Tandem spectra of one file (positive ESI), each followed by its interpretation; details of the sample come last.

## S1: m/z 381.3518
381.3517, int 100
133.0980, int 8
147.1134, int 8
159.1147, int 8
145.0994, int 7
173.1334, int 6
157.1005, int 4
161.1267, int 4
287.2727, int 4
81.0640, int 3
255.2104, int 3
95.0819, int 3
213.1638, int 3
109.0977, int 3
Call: Ion formula probably C28H45+. Observed at 5.8 min.

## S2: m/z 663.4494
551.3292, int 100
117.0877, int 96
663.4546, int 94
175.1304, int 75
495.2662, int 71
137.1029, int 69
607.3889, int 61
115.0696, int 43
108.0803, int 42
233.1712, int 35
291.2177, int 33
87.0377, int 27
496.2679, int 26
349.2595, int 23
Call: The ion is C42H64O4P+. A better scan would help confirm this. Much of the strong signal is not assigned to this ion. Observed at 6.3 min.

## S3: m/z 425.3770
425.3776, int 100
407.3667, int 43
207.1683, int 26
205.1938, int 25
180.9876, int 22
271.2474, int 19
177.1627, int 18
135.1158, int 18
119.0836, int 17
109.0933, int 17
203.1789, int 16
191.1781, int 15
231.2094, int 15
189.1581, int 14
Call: The ion is C30H49O+. Observed at 5.8 min.

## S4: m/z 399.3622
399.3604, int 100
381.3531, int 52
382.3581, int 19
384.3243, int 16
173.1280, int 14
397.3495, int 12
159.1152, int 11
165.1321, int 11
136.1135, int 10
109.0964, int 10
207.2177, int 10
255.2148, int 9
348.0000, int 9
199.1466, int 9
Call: Ion formula probably C28H47O+. Observed at 5.8 min.

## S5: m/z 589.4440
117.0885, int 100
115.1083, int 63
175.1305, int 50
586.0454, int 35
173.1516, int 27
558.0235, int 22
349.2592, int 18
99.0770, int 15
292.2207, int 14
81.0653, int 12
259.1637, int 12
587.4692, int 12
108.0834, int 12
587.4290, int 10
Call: No confident match or formula. Observed at 6.3 min.

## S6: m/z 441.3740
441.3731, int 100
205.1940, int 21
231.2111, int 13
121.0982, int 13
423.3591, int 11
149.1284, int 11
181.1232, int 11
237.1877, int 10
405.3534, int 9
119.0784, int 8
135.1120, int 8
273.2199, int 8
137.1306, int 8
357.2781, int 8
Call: Ion formula probably C30H49O2+. Observed at 6.0 min.

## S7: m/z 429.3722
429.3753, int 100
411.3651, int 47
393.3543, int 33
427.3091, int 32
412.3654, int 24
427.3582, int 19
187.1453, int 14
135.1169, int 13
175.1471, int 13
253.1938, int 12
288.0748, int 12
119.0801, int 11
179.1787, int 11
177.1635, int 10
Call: Ion formula probably C29H49O2+. Observed at 6.0 min.

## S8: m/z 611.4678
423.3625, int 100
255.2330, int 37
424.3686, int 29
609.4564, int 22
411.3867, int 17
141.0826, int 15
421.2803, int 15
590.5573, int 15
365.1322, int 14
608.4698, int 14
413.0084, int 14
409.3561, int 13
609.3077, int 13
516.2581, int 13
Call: Ion formula probably C39H63O5+. A better scan would help confirm this. Observed at 6.2 min.

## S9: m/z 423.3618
423.3622, int 100 (C30H47O+ precursor)
327.2680, int 58 (C23H35O+ (C7H12 lost))
219.1747, int 22 (C15H23O+)
339.2689, int 20 (C24H35O+ (C6H12 lost))
217.1936, int 14 (C16H25+)
328.2712, int 12
259.2065, int 11 (C18H27O+)
191.1791, int 9 (C14H23+)
205.1938, int 8 (C15H25+)
193.1589, int 8 (C13H21O+)
175.1492, int 7
231.2100, int 6 (C17H27+)
201.1634, int 6 (C15H21+)
340.2751, int 6
Call: Ion C30H47O+, likely [M+H]+ of C30H46O; structure open. Confidence 0.83. Observed at 6.0 min.

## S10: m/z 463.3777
427.3567, int 100 (C29H47O2+ (2 H2O lost))
428.3594, int 27
381.3545, int 27
399.3629, int 22 (C28H47O+ (CH2O2 + H2O lost))
383.3136, int 17 (C23H43O4+ (C6H8 lost))
445.3646, int 16 (C29H49O3+ (H2O lost))
409.3503, int 16
382.3530, int 14
410.3500, int 13
461.3643, int 11
329.2446, int 10
274.1863, int 9
213.1583, int 8
241.1935, int 8 (C18H25+)
Call: Ion formula probably C29H51O4+. Likely class: Steroids and steroid derivatives. Confidence 0.87. Observed at 5.8 min.

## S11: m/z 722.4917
663.4521, int 100 (C42H64O4P+ (C2H5NO lost))
664.4579, int 50
607.3915, int 43 (C38H56O4P+)
551.3276, int 34 (C34H48O4P+)
495.2669, int 23 (C30H40O4P+)
685.4362, int 17
608.3933, int 15
552.3317, int 11
439.2025, int 10 (C26H32O4P+)
665.4614, int 10
496.2723, int 7
609.4030, int 4 (C38H58O4P+)
Call: Ion formula probably C44H69NO5P+. Confidence 0.58. Observed at 6.4 min.

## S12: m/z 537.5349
282.2796, int 100 (C18H36NO+)
537.5352, int 96 (C34H69N2O2+ precursor)
299.3060, int 64 (C18H39N2O+)
281.2938, int 31 (C18H37N2+)
283.2855, int 16
300.3085, int 14
535.3906, int 9
337.1057, int 6
489.7990, int 5
444.8036, int 4
Call: [M+H]+ of C34H68N2O2; a weak lead is N-[2-(hexadecanoylamino)ethyl]hexadecanamide, CCCCCCCCCCCCCCCC(=O)NCCNC(=O)CCCCCCCCCCCCCCC or something close to it. Confidence 0.64. Observed at 6.0 min.
Candidates for C34H68N2O2 [M+H]+, with the chance of each: N-[2-(hexadecanoylamino)ethyl]hexadecanamide, CCCCCCCCCCCCCCCC(=O)NCCNC(=O)CCCCCCCCCCCCCCC, p=0.64; not listed, p=0.36

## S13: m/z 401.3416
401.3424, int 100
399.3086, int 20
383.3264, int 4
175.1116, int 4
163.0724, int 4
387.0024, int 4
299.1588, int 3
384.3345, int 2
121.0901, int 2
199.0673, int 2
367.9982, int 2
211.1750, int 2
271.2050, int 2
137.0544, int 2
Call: Ion formula probably C27H45O2+. Observed at 5.8 min.

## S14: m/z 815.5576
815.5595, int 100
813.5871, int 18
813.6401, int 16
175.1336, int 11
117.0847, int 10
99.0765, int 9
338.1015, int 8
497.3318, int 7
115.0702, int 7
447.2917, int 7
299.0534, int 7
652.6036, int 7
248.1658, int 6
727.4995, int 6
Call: Ion formula probably C46H81NaO8P+. Another ion of the same compound would help confirm this. Observed at 6.3 min.

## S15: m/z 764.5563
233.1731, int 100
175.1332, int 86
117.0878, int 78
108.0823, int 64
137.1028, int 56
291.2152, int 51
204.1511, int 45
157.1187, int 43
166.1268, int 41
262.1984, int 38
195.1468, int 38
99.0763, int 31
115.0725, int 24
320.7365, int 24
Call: Ion formula probably C42H79NNaO9+. Another ion of the same compound would help confirm this. Observed at 6.2 min.

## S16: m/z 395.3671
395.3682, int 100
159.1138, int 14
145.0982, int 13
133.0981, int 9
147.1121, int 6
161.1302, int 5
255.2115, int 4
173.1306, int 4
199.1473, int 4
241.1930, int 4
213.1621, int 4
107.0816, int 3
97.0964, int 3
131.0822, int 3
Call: The ion is C29H47+. A better scan would help confirm this. Observed at 6.0 min.

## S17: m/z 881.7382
441.3740, int 100 (C30H49O2+)
442.3758, int 38
878.5585, int 11
443.3797, int 11
879.0581, int 9
879.5571, int 5
Call: Ion formula probably C60H97O4+. Confidence 0.79. Observed at 5.8 min.

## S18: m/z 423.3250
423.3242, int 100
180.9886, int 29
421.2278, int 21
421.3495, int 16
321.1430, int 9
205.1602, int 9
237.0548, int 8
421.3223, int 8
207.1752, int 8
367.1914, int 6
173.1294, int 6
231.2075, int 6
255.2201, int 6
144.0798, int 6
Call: Ion formula probably C27H44NaO2+. Another ion of the same compound would help confirm this. Observed at 5.8 min.

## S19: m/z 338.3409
338.3426, int 100 (C22H44NO+ precursor)
321.3186, int 30
322.3183, int 12
303.3060, int 8 (C22H39+ (H2O + NH3 lost))
128.1044, int 8
184.1700, int 8 (C11H22NO+)
97.0976, int 7
282.2778, int 7 (C18H36NO+ (C4H8 lost))
226.2173, int 6 (C14H28NO+)
114.0910, int 6 (C6H12NO+)
81.0655, int 5
170.1520, int 5 (C10H20NO+)
111.1139, int 5
149.1324, int 4 (C11H17+)
Call: The ion is C22H44NO+. Confidence 0.97. Observed at 5.9 min.

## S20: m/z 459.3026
347.1776, int 100 (C22H23N2O2+)
403.2440, int 44
291.1139, int 21 (C18H15N2O2+)
348.1802, int 20
459.3044, int 20
457.3660, int 9
457.3409, int 9
457.2831, int 7
404.2448, int 7
440.3642, int 7
443.3481, int 6
456.3549, int 5
159.0164, int 4
174.0072, int 4
Call: Ion formula probably C30H39N2O2+. Confidence 0.68. Observed at 6.0 min.

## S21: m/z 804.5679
186.1217, int 100 (C8H16N3O2+)
273.1860, int 90 (C18H25O2+)
244.1652, int 75 (C11H22N3O3+)
117.0884, int 56
679.4514, int 53 (C42H64O5P+)
215.1453, int 48
447.2941, int 47 (C22H44N2O5P+)
233.1740, int 45 (C12H25O4+)
621.4232, int 43 (C36H62O6P+)
302.2093, int 37
801.0413, int 37
185.1131, int 34
505.3315, int 33 (C26H50O7P+)
563.3855, int 30
Call: Ion formula probably C45H79N3O7P+. Another ion of the same compound would help confirm this. Confidence 0.55. Observed at 6.4 min.

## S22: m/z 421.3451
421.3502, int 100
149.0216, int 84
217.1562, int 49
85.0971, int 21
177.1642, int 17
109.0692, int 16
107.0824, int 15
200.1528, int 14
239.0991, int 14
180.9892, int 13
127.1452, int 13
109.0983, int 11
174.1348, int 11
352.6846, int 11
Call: No annotation. Observed at 6.2 min.

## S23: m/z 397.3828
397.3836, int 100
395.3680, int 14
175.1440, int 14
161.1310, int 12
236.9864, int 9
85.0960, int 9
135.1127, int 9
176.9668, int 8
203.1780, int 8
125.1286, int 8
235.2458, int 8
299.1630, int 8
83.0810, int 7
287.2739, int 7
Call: Ion formula probably C29H49+. Observed at 6.0 min.

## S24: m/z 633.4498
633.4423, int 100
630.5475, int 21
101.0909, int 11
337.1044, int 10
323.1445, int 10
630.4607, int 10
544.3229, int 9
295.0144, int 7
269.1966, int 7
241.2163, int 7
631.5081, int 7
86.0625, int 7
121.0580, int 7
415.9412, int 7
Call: Ion formula probably C39H62NaO5+. Another ion of the same compound would help confirm this. Observed at 6.2 min.

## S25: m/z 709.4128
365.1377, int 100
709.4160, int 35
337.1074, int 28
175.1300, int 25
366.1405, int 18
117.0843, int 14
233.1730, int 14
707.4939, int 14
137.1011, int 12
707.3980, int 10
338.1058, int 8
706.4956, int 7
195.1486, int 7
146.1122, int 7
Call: Unassigned. Observed at 5.9 min.

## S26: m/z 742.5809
724.5685, int 100 (C42H78NO8+ (H2O lost))
562.5192, int 98 (C36H68NO3+)
563.5234, int 72
262.2540, int 59 (C18H32N+)
544.5101, int 51 (C36H66NO2+)
725.5663, int 39
545.5142, int 28 (C33H69O5+)
224.1743, int 24
739.6033, int 24
433.3023, int 22
291.2049, int 17
739.5618, int 17
726.5789, int 16
532.5022, int 16 (C35H66NO2+)
Call: Ion C42H80NO9+, likely [M+H]+ of C42H79NO9; structure open. Confidence 0.75. Observed at 6.5 min.

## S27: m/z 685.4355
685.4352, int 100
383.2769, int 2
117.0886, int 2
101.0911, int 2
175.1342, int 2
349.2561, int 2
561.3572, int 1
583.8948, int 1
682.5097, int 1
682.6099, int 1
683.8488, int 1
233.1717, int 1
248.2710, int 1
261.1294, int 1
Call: The ion is C42H63NaO4P+. Another ion of the same compound would help confirm this. Observed at 6.4 min.

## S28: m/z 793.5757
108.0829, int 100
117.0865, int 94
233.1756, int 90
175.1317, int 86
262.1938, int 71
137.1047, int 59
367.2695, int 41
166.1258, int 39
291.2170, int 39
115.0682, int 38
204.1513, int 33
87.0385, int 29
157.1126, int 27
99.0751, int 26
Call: Ion formula probably C44H83NaO8P+. Another ion of the same compound would help confirm this. Observed at 6.3 min.

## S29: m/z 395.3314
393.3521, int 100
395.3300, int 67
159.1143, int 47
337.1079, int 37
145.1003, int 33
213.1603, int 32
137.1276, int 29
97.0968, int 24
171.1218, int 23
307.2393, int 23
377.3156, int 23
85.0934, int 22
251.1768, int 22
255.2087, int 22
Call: Ion formula probably C28H43O+. A better scan would help confirm this. Much of the strong signal is not assigned to this ion. Observed at 5.7 min.

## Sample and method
Species: Homo sapiens
MS platform: maXis
Material: skin
Clinical group: healthy
Title: DrugMetabolism
Tags: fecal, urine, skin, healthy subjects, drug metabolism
